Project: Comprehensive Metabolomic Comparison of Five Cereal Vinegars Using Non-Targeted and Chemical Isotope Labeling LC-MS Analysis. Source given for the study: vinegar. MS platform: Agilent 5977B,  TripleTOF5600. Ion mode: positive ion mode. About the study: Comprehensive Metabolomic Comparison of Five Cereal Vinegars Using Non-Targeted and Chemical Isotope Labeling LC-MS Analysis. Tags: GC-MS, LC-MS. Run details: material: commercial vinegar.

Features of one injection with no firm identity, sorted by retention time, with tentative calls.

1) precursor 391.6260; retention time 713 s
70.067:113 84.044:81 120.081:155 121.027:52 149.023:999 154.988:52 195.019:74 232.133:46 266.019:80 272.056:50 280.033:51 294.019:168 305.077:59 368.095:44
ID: Small ions: 120.081 C8H10N+, 84.044 C4H6NO+. Possible markers: 120.081 (phenylalanine immonium).

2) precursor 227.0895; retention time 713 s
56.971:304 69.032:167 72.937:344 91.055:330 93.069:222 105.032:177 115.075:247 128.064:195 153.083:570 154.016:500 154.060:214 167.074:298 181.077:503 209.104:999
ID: Small ions: 91.055 C7H7+. Possible markers: 91.055 (benzyl or tropylium).

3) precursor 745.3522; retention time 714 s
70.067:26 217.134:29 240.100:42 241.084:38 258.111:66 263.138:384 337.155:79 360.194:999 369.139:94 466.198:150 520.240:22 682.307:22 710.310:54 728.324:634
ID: Likely formula C34H45N7O11 ([M+NH4]+, ion C34H49N8O11+). Likely class: Polypeptides.
Annotated peaks: m/z 337.155 C20H21N2O3+ | m/z 466.198 C25H28N3O6+ | m/z 710.310 C34H44N7O10+ (H2O + NH3 lost) | m/z 728.324 C34H46N7O11+ (NH3 lost)

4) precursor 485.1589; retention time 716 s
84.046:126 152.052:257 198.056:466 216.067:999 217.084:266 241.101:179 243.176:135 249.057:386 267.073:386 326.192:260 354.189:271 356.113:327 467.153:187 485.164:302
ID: Unassigned.

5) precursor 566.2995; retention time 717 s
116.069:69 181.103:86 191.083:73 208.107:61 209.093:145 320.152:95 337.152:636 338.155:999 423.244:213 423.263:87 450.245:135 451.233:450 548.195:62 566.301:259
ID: Likely formula C26H40N6O8 ([M+H]+, ion C26H41N6O8+). What was isolated is the M+1 isotope of that ion.

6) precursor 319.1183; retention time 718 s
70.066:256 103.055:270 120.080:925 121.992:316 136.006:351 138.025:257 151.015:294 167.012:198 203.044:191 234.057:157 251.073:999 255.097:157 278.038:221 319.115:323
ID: Small ions: 120.080 C8H10N+, 103.055 C8H7+, 70.066 C4H8N+. Possible markers: 120.080 (phenylalanine immonium), 70.066 (proline immonium).

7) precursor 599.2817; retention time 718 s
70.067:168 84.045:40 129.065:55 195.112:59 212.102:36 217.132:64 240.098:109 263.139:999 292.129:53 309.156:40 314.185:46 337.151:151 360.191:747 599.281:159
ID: Best ion formula, uncertain: C29H39N6O8+.
Annotated peaks: m/z 84.045 C4H6NO+ | m/z 129.065 C5H9N2O2+ | m/z 195.112 C10H15N2O2+ | m/z 240.098 C10H14N3O4+ | m/z 263.139 C14H19N2O3+ | m/z 292.129 C14H18N3O4+ | m/z 314.185 C18H24N3O2+ | m/z 337.151 C15H21N4O5+ | m/z 360.191 C19H26N3O4+ | m/z 599.281 C29H39N6O8+ (precursor)

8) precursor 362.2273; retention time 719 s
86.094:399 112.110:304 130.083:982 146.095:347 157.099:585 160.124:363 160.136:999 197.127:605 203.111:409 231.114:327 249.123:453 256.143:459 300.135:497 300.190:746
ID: Unassigned.

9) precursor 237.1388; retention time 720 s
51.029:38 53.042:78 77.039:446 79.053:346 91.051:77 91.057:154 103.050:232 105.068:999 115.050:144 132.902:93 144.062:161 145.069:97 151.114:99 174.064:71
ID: Small ions: 77.039 C6H5+.

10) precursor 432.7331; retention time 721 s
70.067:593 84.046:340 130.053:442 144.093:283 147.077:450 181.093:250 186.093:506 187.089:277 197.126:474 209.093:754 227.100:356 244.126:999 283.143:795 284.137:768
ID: Small ions: 84.046 C4H6NO+. Possible markers: 84.046 (glutamate or glutamine fragment).

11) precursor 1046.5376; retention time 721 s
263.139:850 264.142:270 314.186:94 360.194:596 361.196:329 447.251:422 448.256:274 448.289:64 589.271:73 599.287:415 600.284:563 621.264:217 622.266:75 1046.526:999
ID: [M+H]+ of C50H71N13O12; a weak lead is Angiotensin ii, CCC(C)C(NC(=O)C(Cc1ccc(O)cc1)NC(=O)C(NC(=O)C(CCCNC(=N)N)NC(=O)C(N)CC(=O)O)C(C)C)C(=O)NC(Cc1cnc[nH]1)C(=O)N1CCCC1C(=O)NC(Cc1ccccc1)C(=O)O or something close to it.
Candidates for C50H71N13O12 [M+H]+, with the chance of each: Angiotensin ii, CCC(C)C(NC(=O)C(Cc1ccc(O)cc1)NC(=O)C(NC(=O)C(CCCNC(=N)N)NC(=O)C(N)CC(=O)O)C(C)C)C(=O)NC(Cc1cnc[nH]1)C(=O)N1CCCC1C(=O)NC(Cc1ccccc1)C(=O)O 56% | CC(=O)NC(CO)C(=O)NC(CCCN=C(N)N)C(=O)NC(C(=O)NC(Cc1ccc(O)cc1)C(=O)NC(C(=O)NC(Cc1cnc[nH]1)C(=O)N1CCCC1C(=O)NC(Cc1ccccc1)C(=O)O)C(C)C)C(C)C 12% | CCC(C)C(NC(=O)C(Cc1ccc(O)cc1)NC(=O)C(NC(=O)C(CCCN=C(N)N)NC(=O)C(N)CC(=O)O)C(C)C)C(=O)NC(Cc1ncc[nH]1)C(=O)N1CCCC1C(=O)NC(Cc1ccccc1)C(=O)O 7% | CCC(C)C(NC(=O)C(Cc1ccc(O)cc1)NC(=O)C(NC(=O)C(CCCN=C(N)N)NC(=O)C(N)CC(=O)O)C(C)C)C(=O)NC(Cc1ccn[nH]1)C(=O)N1CCCC1C(=O)NC(Cc1ccccc1)C(=O)O 4% | CCC(C)C(NC(=O)C(Cc1ccc(O)cc1)NC(=O)C(NC(=O)C(CCCN=C(N)N)NC(=O)C(N)CC(=O)O)C(C)C)C(=O)NC(Cc1cn[nH]c1)C(=O)N1CCCC1C(=O)NC(Cc1ccccc1)C(=O)O 4% | something else 17%
Annotated peaks: m/z 263.139 C14H19N2O3+ | m/z 314.186 C18H24N3O2+

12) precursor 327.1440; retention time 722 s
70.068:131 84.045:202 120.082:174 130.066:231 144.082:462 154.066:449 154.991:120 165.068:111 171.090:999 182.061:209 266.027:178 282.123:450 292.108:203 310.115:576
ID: Best ion formula, uncertain: C17H19N4O3+.
Candidates for C17H18N4O3 [M+H]+, with the chance of each: NC(=O)CCC1NC(=O)C2Cc3c([nH]c4ccccc34)CN2C1=O 10% | something else 90%
Annotated peaks: m/z 84.045 C4H6NO+ | m/z 130.066 C9H8N+ | m/z 144.082 C10H10N+ | m/z 154.066 C11H8N+ | m/z 182.061 C12H8NO+ | m/z 282.123 C16H16N3O2+ (CH3NO lost) | m/z 292.108 C17H14N3O2+ (H2O + NH3 lost)

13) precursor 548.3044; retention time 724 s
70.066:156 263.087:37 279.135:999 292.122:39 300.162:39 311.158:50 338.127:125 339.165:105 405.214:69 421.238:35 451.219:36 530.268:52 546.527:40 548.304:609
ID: Likely formula C27H41N5O7 ([M+H]+, ion C27H42N5O7+). This scan alone may not settle the call.
Annotated peaks: m/z 70.066 C4H8N+ | m/z 279.135 C14H19N2O4+ | m/z 339.165 C15H23N4O5+ | m/z 405.214 C20H29N4O5+ | m/z 548.304 C27H42N5O7+ (precursor)

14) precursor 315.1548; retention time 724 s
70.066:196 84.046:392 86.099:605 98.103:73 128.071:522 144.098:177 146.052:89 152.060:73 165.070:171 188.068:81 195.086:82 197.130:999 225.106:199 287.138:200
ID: Small ions: 70.066 C4H8N+. Possible markers: 70.066 (proline immonium).

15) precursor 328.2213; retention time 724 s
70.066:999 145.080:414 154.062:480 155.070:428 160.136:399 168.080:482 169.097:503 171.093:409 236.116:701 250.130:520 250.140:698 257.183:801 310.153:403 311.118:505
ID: Small ions: 70.066 C4H8N+. Possible markers: 70.066 (proline immonium).
